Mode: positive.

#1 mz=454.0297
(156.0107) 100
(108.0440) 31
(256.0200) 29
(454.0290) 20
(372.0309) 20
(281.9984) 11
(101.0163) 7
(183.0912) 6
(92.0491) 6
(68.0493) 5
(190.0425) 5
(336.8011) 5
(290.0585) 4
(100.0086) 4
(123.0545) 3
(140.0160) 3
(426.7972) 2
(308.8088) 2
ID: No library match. No formula scored well. It comes off at 376 s.

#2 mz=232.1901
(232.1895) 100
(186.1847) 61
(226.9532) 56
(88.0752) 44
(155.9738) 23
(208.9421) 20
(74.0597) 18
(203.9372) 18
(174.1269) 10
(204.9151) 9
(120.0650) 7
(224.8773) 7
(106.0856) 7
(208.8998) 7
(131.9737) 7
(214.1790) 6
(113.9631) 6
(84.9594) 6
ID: Likely formula C12H25NO3 ([M+H]+, ion C12H26NO3+). It comes off at 376 s.

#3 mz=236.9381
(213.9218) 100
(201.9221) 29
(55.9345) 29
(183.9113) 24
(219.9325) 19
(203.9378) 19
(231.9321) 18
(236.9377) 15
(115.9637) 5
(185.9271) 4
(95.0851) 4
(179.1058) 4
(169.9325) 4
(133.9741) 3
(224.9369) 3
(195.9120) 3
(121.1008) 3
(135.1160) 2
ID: Likely inorganic or metal-containing ion. It comes off at 379 s.

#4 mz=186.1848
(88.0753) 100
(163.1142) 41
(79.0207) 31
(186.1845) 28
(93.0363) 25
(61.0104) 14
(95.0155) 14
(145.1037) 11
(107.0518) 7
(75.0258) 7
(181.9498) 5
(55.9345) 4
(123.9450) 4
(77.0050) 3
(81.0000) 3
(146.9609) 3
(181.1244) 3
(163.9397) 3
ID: The ion is C11H24NO+. Possibly formed in the source. Much of the strong signal is not assigned to this ion. It comes off at 382 s.

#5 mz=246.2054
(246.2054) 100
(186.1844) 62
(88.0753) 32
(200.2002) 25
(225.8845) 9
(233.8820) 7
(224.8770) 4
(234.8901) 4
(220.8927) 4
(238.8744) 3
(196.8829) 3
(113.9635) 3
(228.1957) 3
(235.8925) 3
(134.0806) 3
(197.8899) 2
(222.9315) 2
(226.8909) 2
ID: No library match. Tentative formulas, best first: C13H28NO3+ 0.75. If right, neutral C13H27NO3, [M+H]+. Assuming C13H28NO3+: main product ions: 228.1957 C13H26NO2+, 200.2002 C12H26NO+, 186.1844 C11H24NO+, 134.0806 C5H12NO3+, 88.0753 C4H10NO+. Losses from the precursor: CH2O2 to 200.2002, C2H4O2 to 186.1844. It comes off at 383 s.

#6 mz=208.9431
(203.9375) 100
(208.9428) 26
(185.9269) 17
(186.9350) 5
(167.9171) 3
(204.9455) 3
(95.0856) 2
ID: Likely inorganic or metal-containing ion. It comes off at 386 s.

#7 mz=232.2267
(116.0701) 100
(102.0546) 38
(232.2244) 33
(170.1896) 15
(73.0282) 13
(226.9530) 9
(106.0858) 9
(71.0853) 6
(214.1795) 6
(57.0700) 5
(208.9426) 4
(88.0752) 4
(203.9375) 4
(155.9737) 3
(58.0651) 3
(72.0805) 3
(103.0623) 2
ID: Likely formula C13H29NO2 ([M+H]+, ion C13H30NO2+). It comes off at 390 s.

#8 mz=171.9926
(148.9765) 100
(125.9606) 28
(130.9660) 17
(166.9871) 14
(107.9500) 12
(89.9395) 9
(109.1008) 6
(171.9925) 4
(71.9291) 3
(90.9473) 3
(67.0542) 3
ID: Likely inorganic or metal-containing ion. It comes off at 391 s.

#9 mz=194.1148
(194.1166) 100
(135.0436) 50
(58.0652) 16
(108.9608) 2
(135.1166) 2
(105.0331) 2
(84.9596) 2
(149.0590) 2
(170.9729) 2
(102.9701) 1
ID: Likely formula C11H15NO2 ([M+H]+, ion C11H16NO2+). It comes off at 392 s.
Peak assignments: m/z 194.1166 C11H16NO2+ (precursor); m/z 135.1166 C10H15+ (CHNO2 lost); m/z 135.0436 C8H7O2+ (C3H9N lost); m/z 58.0652 C3H8N+
Ranked candidates for C11H15NO2 [M+H]+: Butyl 4-aminobenzoate, CCCCOC(=O)c1ccc(N)cc1: 0.26; other: 0.74

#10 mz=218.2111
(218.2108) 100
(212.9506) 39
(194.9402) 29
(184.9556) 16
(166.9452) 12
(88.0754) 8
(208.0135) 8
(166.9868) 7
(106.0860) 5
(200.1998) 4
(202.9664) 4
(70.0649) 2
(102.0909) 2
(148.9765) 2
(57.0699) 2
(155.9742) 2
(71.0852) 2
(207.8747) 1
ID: The ion is C12H28NO2+. It comes off at 393 s.

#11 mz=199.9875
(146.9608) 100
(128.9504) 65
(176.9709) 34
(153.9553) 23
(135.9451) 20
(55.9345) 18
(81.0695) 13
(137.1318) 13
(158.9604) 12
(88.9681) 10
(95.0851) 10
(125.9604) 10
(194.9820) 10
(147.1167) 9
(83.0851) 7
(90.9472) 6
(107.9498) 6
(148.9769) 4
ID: Likely inorganic or metal-containing ion. It comes off at 395 s.

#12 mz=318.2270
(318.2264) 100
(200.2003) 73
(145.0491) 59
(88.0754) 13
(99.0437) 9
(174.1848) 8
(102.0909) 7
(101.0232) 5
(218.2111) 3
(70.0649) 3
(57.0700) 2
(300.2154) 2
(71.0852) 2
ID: Tentative composition C16H32NO5+. It comes off at 397 s.
Peak assignments: m/z 318.2264 C16H32NO5+ (precursor); m/z 218.2111 C12H28NO2+; m/z 200.2003 C12H26NO+; m/z 174.1848 C10H24NO+; m/z 145.0491 C6H9O4+; m/z 102.0909 C5H12NO+; m/z 101.0232 C4H5O3+; m/z 99.0437 C5H7O2+; m/z 88.0754 C4H10NO+
Ranked candidates for C16H31NO5 [M+H]+: CCCCCCCCN(CCO)CCOC(=O)CCC(=O)O (in silico): 0.16; other: 0.84

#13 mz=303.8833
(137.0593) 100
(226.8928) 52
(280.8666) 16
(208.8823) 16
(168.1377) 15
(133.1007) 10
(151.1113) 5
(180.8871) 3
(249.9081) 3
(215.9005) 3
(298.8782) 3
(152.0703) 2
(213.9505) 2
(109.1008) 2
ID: Likely inorganic or metal-containing ion. A better scan would help confirm this. It comes off at 398 s.

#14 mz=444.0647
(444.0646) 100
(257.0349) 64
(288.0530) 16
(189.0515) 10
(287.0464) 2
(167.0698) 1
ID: Likely formula C18H19N3O5S2 ([M+Na]+, ion C18H19N3NaO5S2+). Likely class: Benzene and substituted derivatives. This ion alone may not settle the call. It comes off at 399 s.
Peak assignments: m/z 444.0646 C18H19N3NaO5S2+ (precursor); m/z 288.0530 C12H13N2NaO3S+•

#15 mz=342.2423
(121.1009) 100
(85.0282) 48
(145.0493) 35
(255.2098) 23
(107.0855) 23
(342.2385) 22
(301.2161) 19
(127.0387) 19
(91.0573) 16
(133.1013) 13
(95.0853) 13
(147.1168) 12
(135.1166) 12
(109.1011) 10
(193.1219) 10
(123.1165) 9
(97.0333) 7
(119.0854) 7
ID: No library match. No formula scored well. It comes off at 404 s.

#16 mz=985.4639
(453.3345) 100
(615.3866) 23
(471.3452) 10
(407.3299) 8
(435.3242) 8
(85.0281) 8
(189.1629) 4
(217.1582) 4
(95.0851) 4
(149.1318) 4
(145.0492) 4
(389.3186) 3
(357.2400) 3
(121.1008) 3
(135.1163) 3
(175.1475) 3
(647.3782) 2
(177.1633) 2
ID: [M+H]+ of C48H72O21; a weak lead is CC1(C(=O)OC2OC(CO)C(O)C(O)C2O)CCC2(C)CCC3(C)C(=CC(=O)C4C5(C)CCC(OC6OC(C(=O)O)C(O)C(O)C6OC6OC(C(=O)O)C(O)C(O)C6O)C(C)(C)C5CCC43C)C2C1 or something close to it. It comes off at 409 s.
Peak assignments: m/z 615.3866 C36H55O8+; m/z 471.3452 C30H47O4+; m/z 453.3345 C30H45O3+; m/z 435.3242 C30H43O2+; m/z 407.3299 C29H43O+; m/z 217.1582 C15H21O+; m/z 189.1629 C14H21+; m/z 149.1318 C11H17+; m/z 95.0851 C7H11+; m/z 85.0281 C4H5O2+
Ranked candidates for C48H72O21 [M+H]+: CC1(C(=O)OC2OC(CO)C(O)C(O)C2O)CCC2(C)CCC3(C)C(=CC(=O)C4C5(C)CCC(OC6OC(C(=O)O)C(O)C(O)C6OC6OC(C(=O)O)C(O)C(O)C6O)C(C)(C)C5CCC43C)C2C1: 0.32; CC1(C(=O)O)CCC2(C)CCC3(C)C(=CC(=O)C4C5(C)CCC(OC6OC(C(=O)O)C(O)C(O)C6OC6OC(C(=O)O)C(O)C(O)C6OC6OC(CO)C(O)C(O)C6O)C(C)(C)C5CCC43C)C2C1: 0.06; other: 0.62

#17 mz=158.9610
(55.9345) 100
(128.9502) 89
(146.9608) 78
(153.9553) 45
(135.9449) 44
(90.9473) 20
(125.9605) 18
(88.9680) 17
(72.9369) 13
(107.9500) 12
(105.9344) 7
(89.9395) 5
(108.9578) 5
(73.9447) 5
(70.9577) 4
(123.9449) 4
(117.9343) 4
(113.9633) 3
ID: Likely inorganic or metal-containing ion. It comes off at 412 s.

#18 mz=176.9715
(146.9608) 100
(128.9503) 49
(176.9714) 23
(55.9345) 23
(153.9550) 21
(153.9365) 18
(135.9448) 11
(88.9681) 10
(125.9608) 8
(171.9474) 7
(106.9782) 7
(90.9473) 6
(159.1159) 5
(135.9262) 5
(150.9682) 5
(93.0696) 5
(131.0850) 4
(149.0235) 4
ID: Likely inorganic or metal-containing ion. It comes off at 414 s.

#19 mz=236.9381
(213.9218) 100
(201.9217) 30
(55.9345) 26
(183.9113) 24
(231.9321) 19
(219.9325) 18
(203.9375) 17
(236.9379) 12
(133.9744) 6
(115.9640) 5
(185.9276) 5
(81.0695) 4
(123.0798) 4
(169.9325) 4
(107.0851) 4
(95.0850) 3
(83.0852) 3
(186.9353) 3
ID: Likely inorganic or metal-containing ion. It comes off at 415 s.

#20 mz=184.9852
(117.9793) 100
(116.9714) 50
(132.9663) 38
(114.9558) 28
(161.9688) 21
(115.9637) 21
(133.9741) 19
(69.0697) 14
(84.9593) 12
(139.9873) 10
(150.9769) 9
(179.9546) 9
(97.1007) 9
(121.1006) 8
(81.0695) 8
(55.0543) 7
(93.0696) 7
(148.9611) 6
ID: Likely inorganic or metal-containing ion. It comes off at 415 s.

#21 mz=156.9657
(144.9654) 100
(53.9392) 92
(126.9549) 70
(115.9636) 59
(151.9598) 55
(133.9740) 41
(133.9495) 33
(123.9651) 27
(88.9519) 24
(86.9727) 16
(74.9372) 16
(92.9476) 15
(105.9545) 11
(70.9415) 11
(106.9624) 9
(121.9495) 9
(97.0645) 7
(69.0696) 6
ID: Likely inorganic or metal-containing ion. It comes off at 417 s.

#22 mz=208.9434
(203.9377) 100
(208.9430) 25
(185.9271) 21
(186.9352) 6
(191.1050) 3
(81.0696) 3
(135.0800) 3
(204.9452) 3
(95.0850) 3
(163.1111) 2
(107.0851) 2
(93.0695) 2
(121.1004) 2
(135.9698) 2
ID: Likely inorganic or metal-containing ion. It comes off at 424 s.

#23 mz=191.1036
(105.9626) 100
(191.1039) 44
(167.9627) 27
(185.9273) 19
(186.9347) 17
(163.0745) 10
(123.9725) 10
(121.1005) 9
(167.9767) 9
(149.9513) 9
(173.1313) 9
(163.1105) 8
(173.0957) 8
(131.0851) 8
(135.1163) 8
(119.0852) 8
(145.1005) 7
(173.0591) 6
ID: Tentative composition C10H16NaO2+. This ion alone may not settle the call. Much of the strong signal is not assigned to this ion. It comes off at 425 s.

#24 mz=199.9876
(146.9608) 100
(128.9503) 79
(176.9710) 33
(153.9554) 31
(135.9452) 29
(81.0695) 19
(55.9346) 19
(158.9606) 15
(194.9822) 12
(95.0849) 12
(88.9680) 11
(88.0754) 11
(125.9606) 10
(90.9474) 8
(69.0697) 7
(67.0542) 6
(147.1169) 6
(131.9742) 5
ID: Likely inorganic or metal-containing ion. It comes off at 427 s.

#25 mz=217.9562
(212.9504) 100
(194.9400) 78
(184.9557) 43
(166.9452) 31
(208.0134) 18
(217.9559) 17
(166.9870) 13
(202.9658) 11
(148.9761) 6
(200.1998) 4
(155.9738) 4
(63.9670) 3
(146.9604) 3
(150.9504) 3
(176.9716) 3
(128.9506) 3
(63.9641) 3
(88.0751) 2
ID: Likely inorganic or metal-containing ion. It comes off at 429 s.

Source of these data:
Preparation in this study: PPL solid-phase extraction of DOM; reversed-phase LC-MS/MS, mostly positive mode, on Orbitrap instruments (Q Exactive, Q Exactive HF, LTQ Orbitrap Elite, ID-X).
Run details: method: laboratory 16; run type: pooled QC
Project: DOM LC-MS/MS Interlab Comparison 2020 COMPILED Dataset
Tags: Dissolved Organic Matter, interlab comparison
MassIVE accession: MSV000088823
